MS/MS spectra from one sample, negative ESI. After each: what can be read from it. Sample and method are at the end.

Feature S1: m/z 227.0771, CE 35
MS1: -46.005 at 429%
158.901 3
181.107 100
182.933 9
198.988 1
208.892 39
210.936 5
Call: Tentative composition C7H15O8-. This ion alone may not settle the call. Some main peaks are unassigned, so the spectrum may be mixed. Retention time: 338 s.

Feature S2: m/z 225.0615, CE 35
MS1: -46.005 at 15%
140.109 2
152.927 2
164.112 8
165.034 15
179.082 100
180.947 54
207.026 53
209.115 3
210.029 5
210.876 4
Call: Tentative composition C7H13O8-. A better scan would help confirm this. Some main peaks are unassigned, so the spectrum may be mixed. Retention time: 341 s.

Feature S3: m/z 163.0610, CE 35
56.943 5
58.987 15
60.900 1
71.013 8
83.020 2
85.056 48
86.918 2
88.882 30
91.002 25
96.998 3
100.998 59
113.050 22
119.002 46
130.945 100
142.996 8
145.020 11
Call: Tentative composition C6H11O5-. Some main peaks are unassigned, so the spectrum may be mixed. Retention time: 311 s.

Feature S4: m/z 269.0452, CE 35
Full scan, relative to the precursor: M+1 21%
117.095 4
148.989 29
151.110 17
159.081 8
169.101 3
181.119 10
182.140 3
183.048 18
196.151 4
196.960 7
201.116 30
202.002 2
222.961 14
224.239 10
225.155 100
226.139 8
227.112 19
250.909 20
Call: Tentative composition C15H9O5-. A better scan would help confirm this. Some main peaks are unassigned, so the spectrum may be mixed. Retention time: 314 s.

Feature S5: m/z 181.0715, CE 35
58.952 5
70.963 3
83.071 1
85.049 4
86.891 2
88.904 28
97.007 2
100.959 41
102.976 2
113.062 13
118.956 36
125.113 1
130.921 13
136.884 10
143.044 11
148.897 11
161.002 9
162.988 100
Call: Tentative composition C6H13O6-. A better scan would help confirm this. Some main peaks are unassigned, so the spectrum may be mixed. Retention time: 311 s.

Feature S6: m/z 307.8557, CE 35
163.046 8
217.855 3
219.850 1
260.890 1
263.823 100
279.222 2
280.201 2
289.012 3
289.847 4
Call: Likely inorganic or metal-containing ion. Retention time: 329 s.

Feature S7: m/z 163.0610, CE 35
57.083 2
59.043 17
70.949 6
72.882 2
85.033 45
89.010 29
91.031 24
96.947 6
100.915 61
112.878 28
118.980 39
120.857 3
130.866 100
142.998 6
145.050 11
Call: Tentative composition C6H11O5-. Some main peaks are unassigned, so the spectrum may be mixed. Retention time: 316 s.

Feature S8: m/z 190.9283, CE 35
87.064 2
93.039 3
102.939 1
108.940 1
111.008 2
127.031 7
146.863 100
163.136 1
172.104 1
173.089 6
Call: Likely inorganic or metal-containing ion. A better scan would help confirm this. Retention time: 356 s.

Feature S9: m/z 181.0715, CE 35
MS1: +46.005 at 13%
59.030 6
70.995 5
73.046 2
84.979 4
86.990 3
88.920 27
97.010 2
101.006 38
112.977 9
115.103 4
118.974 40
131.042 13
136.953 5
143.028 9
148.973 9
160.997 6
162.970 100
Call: Tentative composition C6H13O6-. A better scan would help confirm this. Some main peaks are unassigned, so the spectrum may be mixed. Retention time: 351 s.

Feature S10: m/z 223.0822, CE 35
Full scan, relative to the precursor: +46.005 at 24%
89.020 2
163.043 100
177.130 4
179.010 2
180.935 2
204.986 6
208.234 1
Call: Tentative composition C8H15O7-. A better scan would help confirm this. Some main peaks are unassigned, so the spectrum may be mixed. Retention time: 318 s.

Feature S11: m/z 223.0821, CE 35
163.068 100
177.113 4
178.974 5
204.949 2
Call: Tentative composition C8H15O7-. A better scan would help confirm this. Some main peaks are unassigned, so the spectrum may be mixed. The spectrum may be mixed. Retention time: 315 s.

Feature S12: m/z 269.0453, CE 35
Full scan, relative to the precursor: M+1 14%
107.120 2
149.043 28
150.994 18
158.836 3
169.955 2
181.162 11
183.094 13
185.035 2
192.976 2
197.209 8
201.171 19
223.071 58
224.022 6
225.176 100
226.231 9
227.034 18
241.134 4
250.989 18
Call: Tentative composition C15H9O5-. A better scan would help confirm this. Some main peaks are unassigned, so the spectrum may be mixed. Retention time: 351 s.

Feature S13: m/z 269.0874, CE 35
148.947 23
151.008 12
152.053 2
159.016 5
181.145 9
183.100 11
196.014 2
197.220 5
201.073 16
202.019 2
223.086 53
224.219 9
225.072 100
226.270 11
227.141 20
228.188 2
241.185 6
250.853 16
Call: The ion is C9H17O9-. This ion alone may not settle the call. Some main peaks are unassigned, so the spectrum may be mixed. The spectrum may be mixed. Retention time: 340 s.

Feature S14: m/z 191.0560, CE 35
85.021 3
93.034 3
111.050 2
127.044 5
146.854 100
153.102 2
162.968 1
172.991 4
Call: Tentative composition C7H11O6-. A better scan would help confirm this. Some main peaks are unassigned, so the spectrum may be mixed. The spectrum may be mixed. Retention time: 327 s.

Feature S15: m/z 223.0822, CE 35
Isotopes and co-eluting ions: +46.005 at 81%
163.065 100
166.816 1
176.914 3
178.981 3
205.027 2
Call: Ion C8H15O7-, likely [M-H]- of C8H16O7; structure open. Some main peaks are unassigned, so the spectrum may be mixed. Retention time: 358 s.

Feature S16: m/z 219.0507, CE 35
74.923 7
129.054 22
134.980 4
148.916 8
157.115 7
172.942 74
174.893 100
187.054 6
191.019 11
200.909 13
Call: Tentative composition C8H11O7-. A better scan would help confirm this. Some main peaks are unassigned, so the spectrum may be mixed. Retention time: 333 s.

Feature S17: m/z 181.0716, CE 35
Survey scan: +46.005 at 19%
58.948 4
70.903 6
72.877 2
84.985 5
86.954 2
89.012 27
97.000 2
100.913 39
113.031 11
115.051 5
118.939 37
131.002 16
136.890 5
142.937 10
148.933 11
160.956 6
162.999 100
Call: The ion is C6H13O6-. A better scan would help confirm this. Some main peaks are unassigned, so the spectrum may be mixed. Retention time: 348 s.

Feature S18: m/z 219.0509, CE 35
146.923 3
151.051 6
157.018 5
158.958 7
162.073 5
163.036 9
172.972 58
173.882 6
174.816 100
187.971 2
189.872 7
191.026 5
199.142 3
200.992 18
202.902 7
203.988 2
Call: Tentative composition C8H11O7-. A better scan would help confirm this. Some main peaks are unassigned, so the spectrum may be mixed. Retention time: 337 s.

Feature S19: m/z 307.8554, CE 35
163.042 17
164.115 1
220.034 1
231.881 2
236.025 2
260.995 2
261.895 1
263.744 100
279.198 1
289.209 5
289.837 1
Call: Tentative composition C7H4Br2NO3-. A better scan would help confirm this. Some main peaks are unassigned, so the spectrum may be mixed. Retention time: 323 s.

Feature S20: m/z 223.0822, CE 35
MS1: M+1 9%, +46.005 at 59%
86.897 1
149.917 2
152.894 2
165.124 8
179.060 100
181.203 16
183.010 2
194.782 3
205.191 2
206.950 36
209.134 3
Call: The ion is C8H15O7-. A better scan would help confirm this. Some main peaks are unassigned, so the spectrum may be mixed. Retention time: 338 s.

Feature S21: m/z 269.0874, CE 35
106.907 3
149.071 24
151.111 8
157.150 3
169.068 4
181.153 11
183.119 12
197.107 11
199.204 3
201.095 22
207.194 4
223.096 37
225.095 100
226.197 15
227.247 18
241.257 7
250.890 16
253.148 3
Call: The ion is C9H17O9-. This ion alone may not settle the call. Some main peaks are unassigned, so the spectrum may be mixed. The spectrum may be mixed. Retention time: 337 s.

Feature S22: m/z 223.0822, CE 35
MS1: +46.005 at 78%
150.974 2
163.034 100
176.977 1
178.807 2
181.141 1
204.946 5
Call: Tentative composition C8H15O7-. This ion alone may not settle the call. Some main peaks are unassigned, so the spectrum may be mixed. Retention time: 355 s.

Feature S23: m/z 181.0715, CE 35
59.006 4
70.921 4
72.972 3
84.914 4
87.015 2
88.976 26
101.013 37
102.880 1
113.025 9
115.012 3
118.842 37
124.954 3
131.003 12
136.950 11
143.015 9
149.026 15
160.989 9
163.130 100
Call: Tentative composition C6H13O6-. Some main peaks are unassigned, so the spectrum may be mixed. Retention time: 307 s.

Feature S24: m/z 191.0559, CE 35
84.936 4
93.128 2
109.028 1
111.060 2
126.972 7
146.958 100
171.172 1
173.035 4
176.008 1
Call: Tentative composition C7H11O6-. A better scan would help confirm this. Some main peaks are unassigned, so the spectrum may be mixed. The spectrum may be mixed. Retention time: 319 s.

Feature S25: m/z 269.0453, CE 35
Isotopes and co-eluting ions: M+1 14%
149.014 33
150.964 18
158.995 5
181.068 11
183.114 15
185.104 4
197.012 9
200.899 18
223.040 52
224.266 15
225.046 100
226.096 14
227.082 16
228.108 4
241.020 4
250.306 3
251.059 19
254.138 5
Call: Tentative composition C15H9O5-. Some main peaks are unassigned, so the spectrum may be mixed. Retention time: 355 s.

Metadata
Listed for the study as a whole: Petroselinum crispum, blank sample
Mass spectrometer: LTQ-FT (Thermo Fisher Scientific)
Run details: organism: Petroselinum crispum; tissue: shoot; treatment: greenhouse grown; cultivar: Paramount
Project: LC-MS analysis of parsley
